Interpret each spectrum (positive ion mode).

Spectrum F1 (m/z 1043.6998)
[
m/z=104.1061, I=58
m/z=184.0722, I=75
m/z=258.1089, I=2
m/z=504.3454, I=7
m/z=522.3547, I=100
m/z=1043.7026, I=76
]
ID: The ion is C52H105N2O14P2+. Retention 12.1 min.
Annotated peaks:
  104.1061 C5H14NO+
  184.0722 C5H15NO4P+
  504.3454 C33H46NO3+
  1043.7026 precursor

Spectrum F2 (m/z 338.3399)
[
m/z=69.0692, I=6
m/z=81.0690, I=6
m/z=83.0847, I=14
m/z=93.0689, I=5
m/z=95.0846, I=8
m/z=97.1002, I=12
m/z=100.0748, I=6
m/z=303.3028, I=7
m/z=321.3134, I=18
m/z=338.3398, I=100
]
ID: C22H44NO+; most likely C22H43NO as [M+H]+. No structure assigned. Likely class: Fatty Acyls. Retention 17.7 min.
Annotated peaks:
  69.0692 C5H9+
  81.0690 C6H9+
  83.0847 C6H11+
  93.0689 C7H9+
  95.0846 C7H11+
  97.1002 C7H13+
  100.0748 C5H10NO+
  303.3028 C22H39+ (loss of H2O + NH3)
  321.3134 C22H41O+ (loss of NH3)
  338.3398 precursor

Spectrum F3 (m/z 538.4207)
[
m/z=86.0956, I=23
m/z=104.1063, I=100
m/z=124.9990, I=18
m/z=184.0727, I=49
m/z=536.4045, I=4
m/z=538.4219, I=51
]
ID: C28H61NO6P+; most likely C28H60NO6P as [M+H]+. No structure assigned. Retention 14.8 min.
Annotated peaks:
  86.0956 C5H12N+
  104.1063 C5H14NO+
  124.9990 C2H6O4P+
  184.0727 C5H15NO4P+
  538.4219 precursor

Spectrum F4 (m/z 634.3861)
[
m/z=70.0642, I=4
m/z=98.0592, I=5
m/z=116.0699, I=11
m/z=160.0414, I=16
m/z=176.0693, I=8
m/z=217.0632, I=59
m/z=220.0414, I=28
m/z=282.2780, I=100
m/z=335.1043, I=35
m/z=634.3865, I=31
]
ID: Low-mass fragments fit 116.0699 C5H10NO2+. Ranked ion formulas (unconfirmed): C34H56N3O6S+ (100% of fragment height). Retention 15.3 min.

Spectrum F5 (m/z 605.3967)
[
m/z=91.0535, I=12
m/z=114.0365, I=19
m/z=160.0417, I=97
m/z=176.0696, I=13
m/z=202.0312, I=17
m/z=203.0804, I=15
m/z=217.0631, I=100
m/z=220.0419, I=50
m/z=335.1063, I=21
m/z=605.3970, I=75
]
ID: C34H57N2O5S+; most likely C34H56N2O5S as [M+H]+. No structure assigned. Retention 18.4 min.
Candidates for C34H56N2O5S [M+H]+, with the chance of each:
  CCCCCCCCCCCCCCCCCCOC(=O)C(NC(=O)Cc1ccccc1)C1NC(C(=O)O)C(C)(C)S1 (in silico) (21%)
  not listed (79%)
Annotated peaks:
  91.0535 C7H7+
  114.0365 C5H8NS+
  160.0417 C6H10NO2S+
  176.0696 C10H10NO2+
  202.0312 C11H8NOS+
  203.0804 C11H11N2O2+
  220.0419 C11H10NO2S+
  605.3970 precursor

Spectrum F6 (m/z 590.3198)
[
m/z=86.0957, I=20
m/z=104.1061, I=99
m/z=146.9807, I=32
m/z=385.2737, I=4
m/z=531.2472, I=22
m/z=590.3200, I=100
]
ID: Tentatively the lipid LPC 22:6 (C30H50NO7P, [M+Na]+). Retention 11.4 min.
Annotated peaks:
  86.0957 C5H12N+
  104.1061 C5H14NO+
  146.9807 C2H5NaO4P+
  531.2472 C27H41NaO7P+ (loss of C3H9N)
  590.3200 precursor

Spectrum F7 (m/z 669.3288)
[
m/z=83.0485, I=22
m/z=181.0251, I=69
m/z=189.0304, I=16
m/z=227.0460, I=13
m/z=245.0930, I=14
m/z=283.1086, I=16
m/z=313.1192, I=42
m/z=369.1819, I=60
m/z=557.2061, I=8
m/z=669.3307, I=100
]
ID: C34H55O9P2+; most likely C34H54O9P2 as [M+H]+. No structure assigned. This scan alone may not settle the call. Retention 15.5 min.
Candidates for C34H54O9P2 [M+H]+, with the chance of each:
  COP(=O)(OCC1(CO)COP(=O)(Oc2ccc(C(C)(C)C)cc2C(C)(C)C)OC1)Oc1ccc(C(C)(C)C)cc1C(C)(C)C (in silico) (15%)
  not listed (85%)
Annotated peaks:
  83.0485 C5H7O+
  181.0251 C5H10O5P+
  189.0304 C7H10O4P+
  227.0460 C10H12O4P+
  245.0930 C11H18O4P+
  369.1819 C19H30O5P+
  669.3307 precursor

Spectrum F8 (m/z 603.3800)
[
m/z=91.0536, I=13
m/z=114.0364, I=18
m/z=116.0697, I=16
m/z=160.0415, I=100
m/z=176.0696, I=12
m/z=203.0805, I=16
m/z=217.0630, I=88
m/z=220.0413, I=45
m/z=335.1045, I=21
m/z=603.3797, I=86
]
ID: Ion formula probably C34H55N2O5S+. Retention 17.5 min.
Annotated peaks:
  91.0536 C7H7+
  114.0364 C5H8NS+
  116.0697 C5H10NO2+
  160.0415 C6H10NO2S+
  176.0696 C10H10NO2+
  203.0805 C11H11N2O2+
  220.0413 C11H10NO2S+
  335.1045 C16H19N2O4S+
  603.3797 precursor

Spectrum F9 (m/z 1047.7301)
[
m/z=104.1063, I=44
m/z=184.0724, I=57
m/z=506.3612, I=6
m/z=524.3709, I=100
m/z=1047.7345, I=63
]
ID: The ion is C52H109N2O14P2+. Retention 13.0 min.
Annotated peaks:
  104.1063 C5H14NO+
  184.0724 C5H15NO4P+
  506.3612 C33H48NO3+
  1047.7345 precursor

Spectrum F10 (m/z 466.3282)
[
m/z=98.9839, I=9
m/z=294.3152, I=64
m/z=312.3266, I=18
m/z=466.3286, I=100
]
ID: The ion is C23H49NO6P+. This scan alone may not settle the call. Retention 13.3 min.

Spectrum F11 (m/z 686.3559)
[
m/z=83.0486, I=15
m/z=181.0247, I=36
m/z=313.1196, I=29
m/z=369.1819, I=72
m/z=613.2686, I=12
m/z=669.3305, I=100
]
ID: C34H58NO9P2+; most likely C34H54O9P2 as [M+NH4]+. No structure assigned. Retention 15.5 min.
Annotated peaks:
  83.0486 C5H7O+
  181.0247 C5H10O5P+
  669.3305 C34H55O9P2+ (loss of NH3)

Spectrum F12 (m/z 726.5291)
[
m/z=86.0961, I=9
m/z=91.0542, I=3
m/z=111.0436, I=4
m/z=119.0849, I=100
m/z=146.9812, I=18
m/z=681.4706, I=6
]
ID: Low-mass fragments fit 119.0849 C9H11+, 86.0961 C5H12N+. Retention 20.1 min.

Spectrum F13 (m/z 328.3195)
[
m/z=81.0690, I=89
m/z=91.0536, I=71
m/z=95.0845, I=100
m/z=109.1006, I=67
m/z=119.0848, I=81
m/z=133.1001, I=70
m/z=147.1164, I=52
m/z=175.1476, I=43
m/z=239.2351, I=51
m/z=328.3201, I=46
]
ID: Ion formula probably C20H42NO2+. The call may need more than this one scan. Retention 15.2 min.
Annotated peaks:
  81.0690 C6H9+
  91.0536 C7H7+
  95.0845 C7H11+
  109.1006 C8H13+
  119.0848 C9H11+
  133.1001 C10H13+ (loss of C10H29NO2)
  147.1164 C11H15+ (loss of C9H27NO2)
  175.1476 C13H19+ (loss of C7H23NO2)
  239.2351 C16H31O+ (loss of C4H11NO)
  328.3201 precursor

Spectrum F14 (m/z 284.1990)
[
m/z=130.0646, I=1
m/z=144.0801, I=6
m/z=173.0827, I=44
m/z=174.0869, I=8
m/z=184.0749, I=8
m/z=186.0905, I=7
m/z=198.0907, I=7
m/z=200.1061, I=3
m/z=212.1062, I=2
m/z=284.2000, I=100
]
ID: Tentatively 3-methyl-2-[(E)-non-2-enyl]-1H-quinolin-4-one, CCCCCCC=CCc1[nH]c2ccccc2c(=O)c1C (C19H25NO, [M+H]+). Retention 11.0 min.
Candidates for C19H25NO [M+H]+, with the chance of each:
  3-methyl-2-[(E)-non-2-enyl]-1H-quinolin-4-one, CCCCCCC=CCc1[nH]c2ccccc2c(=O)c1C (62%)
  2-methyl-3-[(Z)-non-2-enyl]-1H-quinolin-4-one, CCCCCCC=CCc1c(C)[nH]c2ccccc2c1=O (6%)
  not listed (32%)
Annotated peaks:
  144.0801 C10H10N+ (loss of C9H16O)
  173.0827 C11H11NO+•
  184.0749 C12H10NO+ (loss of C7H16)
  186.0905 C12H12NO+ (loss of C7H14)
  198.0907 C13H12NO+ (loss of C6H14)
  200.1061 C13H14NO+ (loss of C6H12)
  212.1062 C14H14NO+ (loss of C5H12)
  284.2000 precursor

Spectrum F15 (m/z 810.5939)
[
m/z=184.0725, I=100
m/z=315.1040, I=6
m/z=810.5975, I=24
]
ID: Probably PC 38:4, C46H84NO8P, as [M+H]+. This scan alone may not settle the call. Retention 18.8 min.
Annotated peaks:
  184.0725 C5H15NO4P+
  810.5975 precursor

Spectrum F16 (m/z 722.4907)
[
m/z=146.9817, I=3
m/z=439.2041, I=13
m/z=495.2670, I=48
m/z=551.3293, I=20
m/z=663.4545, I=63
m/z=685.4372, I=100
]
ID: Ranked ion formulas (unconfirmed): C35H74NNaO10P+ (71% of fragment height). Retention 22.4 min.

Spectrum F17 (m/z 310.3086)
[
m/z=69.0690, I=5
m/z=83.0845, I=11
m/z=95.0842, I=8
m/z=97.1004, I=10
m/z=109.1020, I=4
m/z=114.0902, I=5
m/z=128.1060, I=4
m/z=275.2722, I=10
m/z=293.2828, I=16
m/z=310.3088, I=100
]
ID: C20H40NO+; most likely C20H39NO as [M+H]+. No structure assigned. Retention 16.3 min.
Annotated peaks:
  69.0690 C5H9+
  83.0845 C6H11+
  95.0842 C7H11+
  97.1004 C7H13+
  114.0902 C6H12NO+ (loss of C14H28)
  128.1060 C7H14NO+ (loss of C13H26)
  275.2722 C20H35+ (loss of H2O + NH3)
  293.2828 C20H37O+ (loss of NH3)
  310.3088 precursor

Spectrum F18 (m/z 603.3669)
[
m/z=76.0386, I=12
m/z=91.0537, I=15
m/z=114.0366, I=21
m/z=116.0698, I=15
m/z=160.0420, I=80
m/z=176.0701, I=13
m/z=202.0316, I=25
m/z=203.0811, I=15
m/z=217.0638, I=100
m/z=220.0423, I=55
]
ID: Low-mass fragments fit 116.0698 C5H10NO2+, 91.0537 C7H7+, 76.0386 C2H6NO2+. Retention 17.5 min.

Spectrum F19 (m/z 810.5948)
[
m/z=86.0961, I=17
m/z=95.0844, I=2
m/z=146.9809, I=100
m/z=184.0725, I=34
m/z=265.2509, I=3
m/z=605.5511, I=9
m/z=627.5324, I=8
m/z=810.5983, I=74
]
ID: The ion is C46H85NO8P+. This scan alone may not settle the call. Retention 17.3 min.

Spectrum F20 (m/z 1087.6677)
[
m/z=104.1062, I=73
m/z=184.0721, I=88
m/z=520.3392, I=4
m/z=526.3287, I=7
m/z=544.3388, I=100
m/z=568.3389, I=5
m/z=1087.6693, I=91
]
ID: The ion is C56H101N2O14P2+. Retention 11.4 min.
Annotated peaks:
  104.1062 C5H14NO+
  184.0721 C5H15NO4P+
  1087.6693 precursor

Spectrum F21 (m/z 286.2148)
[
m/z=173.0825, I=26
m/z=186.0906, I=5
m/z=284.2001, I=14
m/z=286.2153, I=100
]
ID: [M+H]+ of C19H27NO, probably HMNQ, CCCCCCCCCc1[nH]c2ccccc2c(=O)c1C. Likely class: Quinolines and derivatives. Retention 11.5 min.
Candidates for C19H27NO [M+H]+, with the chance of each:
  HMNQ, CCCCCCCCCc1[nH]c2ccccc2c(=O)c1C (76%)
  3-methyl-2-nonan-5-yl-1H-quinolin-4-one, CCCCC(CCCC)c1[nH]c2ccccc2c(=O)c1C (5%)
  not listed (19%)
Annotated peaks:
  173.0825 C11H11NO+•
  186.0906 C12H12NO+ (loss of C7H16)
  286.2153 precursor

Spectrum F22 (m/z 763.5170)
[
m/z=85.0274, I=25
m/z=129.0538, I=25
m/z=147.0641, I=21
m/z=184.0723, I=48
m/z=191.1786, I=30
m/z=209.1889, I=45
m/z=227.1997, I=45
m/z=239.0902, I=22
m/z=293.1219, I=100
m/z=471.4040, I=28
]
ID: Low-mass fragments fit 129.0538 C6H9O3+, 85.0274 C4H5O2+. Retention 17.4 min.

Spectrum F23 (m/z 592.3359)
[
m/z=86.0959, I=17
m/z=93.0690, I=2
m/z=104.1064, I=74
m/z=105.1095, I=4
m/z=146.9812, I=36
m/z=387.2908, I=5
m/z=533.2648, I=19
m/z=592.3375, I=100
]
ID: Low-mass fragments fit 104.1064 C5H14NO+, 86.0959 C5H12N+. Possible markers: 104.1064 (choline), 86.0959 (leucine or isoleucine immonium). Retention 11.7 min.

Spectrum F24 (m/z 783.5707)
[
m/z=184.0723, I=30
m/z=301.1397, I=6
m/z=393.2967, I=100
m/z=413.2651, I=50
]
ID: C46H80NaO8+; most likely C46H80O8 as [M+Na]+. No structure assigned. Retention 17.8 min.
Annotated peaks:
  184.0723 C9H12O4+•
  301.1397 C16H22NaO4+

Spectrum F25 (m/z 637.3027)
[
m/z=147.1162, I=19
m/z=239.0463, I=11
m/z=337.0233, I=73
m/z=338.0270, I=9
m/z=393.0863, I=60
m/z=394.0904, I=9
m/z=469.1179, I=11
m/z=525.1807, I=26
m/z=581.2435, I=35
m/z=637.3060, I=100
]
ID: Low-mass fragments fit 147.1162 C11H15+. Retention 15.7 min.

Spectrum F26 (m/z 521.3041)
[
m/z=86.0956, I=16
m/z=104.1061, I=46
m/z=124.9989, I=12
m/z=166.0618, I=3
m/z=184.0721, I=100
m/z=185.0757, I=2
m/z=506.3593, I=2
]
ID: Low-mass fragments fit 104.1061 C5H14NO+, 86.0956 C5H12N+. Possible markers: 104.1061 (choline). Retention 13.0 min.

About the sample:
Species: Mus musculus
Acquired on: impact II
Preparation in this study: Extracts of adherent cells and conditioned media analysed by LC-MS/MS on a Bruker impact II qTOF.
Strain: LA-4
Material: conditioned medium
Treatment: exposed to B. thailandensis
Time: 24 h post exposure
Study: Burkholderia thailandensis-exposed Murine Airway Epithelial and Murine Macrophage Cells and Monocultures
